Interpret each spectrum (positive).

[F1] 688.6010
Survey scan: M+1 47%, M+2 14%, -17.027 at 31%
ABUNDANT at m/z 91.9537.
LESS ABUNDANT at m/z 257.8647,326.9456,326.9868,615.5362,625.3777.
Likely inorganic or metal-containing ion. (p = 0.65). It comes off at 18.1 min. Collision energy 27.5.

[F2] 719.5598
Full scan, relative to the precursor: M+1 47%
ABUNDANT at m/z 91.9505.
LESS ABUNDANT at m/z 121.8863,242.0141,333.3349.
Tentative composition C42H80KO6+. This ion alone may not settle the call. Some main peaks are unassigned, so the spectrum may be mixed. It comes off at 18.2 min. Collision energy 27.5.

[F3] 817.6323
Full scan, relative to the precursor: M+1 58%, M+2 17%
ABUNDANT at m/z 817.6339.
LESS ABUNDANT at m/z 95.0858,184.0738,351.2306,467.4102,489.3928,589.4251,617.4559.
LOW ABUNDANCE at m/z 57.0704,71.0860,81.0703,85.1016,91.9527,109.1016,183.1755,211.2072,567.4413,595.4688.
By mass alone: 109.1016 C8H13+, 95.0858 C7H11+, 85.1016 C6H13+, 81.0703 C6H9+, 71.0860 C5H11+, 57.0704 C4H9+. It comes off at 18.2 min. Collision energy 27.5.

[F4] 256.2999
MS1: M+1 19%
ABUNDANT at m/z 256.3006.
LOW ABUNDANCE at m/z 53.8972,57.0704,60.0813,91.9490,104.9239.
Ion formula C17H38N+; adduct and structure open. It comes off at 18.1 min. Collision energy 27.5.

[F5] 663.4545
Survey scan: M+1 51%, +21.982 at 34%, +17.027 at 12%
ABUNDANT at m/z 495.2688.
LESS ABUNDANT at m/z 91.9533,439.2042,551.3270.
[M+H]+ of C42H63O4P, probably Tris(2,4-di-tert-butylphenyl)phosphate, CC(C)(C)c1ccc(OP(=O)(Oc2ccc(C(C)(C)C)cc2C(C)(C)C)Oc2ccc(C(C)(C)C)cc2C(C)(C)C)c(C(C)(C)C)c1. (p = 0.76). It comes off at 18.1 min. Collision energy 27.5.
Structure candidates for C42H63O4P [M+H]+, most likely first: Tris(2,4-di-tert-butylphenyl)phosphate, CC(C)(C)c1ccc(OP(=O)(Oc2ccc(C(C)(C)C)cc2C(C)(C)C)Oc2ccc(C(C)(C)C)cc2C(C)(C)C)c(C(C)(C)C)c1 (76%) | tris(3,5-ditert-butylphenyl) phosphate, CC(C)(C)c1cc(OP(=O)(Oc2cc(C(C)(C)C)cc(C(C)(C)C)c2)Oc2cc(C(C)(C)C)cc(C(C)(C)C)c2)cc(C(C)(C)C)c1 (4%) | not listed (20%)

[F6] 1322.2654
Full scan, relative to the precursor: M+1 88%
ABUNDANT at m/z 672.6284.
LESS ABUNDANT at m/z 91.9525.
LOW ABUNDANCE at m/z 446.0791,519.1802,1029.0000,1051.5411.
Tentative composition C84H166N2NaO6+. This ion alone may not settle the call. Some main peaks are unassigned, so the spectrum may be mixed. It comes off at 18.1 min. Collision energy 27.5.

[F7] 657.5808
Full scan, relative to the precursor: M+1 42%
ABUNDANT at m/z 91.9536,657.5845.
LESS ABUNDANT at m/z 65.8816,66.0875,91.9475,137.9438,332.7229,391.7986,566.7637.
Likely inorganic or metal-containing ion. (p = 0.65). It comes off at 18.1 min. Collision energy 27.5.

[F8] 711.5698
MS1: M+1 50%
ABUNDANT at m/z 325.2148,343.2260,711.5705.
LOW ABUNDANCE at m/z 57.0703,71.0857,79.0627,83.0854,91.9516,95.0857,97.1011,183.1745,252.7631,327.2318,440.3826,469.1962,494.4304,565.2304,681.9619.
By mass alone: 97.1011 C7H13+, 95.0857 C7H11+, 83.0854 C6H11+, 71.0857 C5H11+, 57.0703 C4H9+. It comes off at 18.1 min. Collision energy 27.5.

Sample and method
Species: Mus musculus
Mass spectrometer: Thermo Q Exactive Orbitrap
Sample metadata: treatment: vehicle; medium: linoleic acid-enriched diet; material: blood plasma; chromatography: Reversed phase; Thermo Acclaim C30 (150 x 2.1mm,3um)
Dataset: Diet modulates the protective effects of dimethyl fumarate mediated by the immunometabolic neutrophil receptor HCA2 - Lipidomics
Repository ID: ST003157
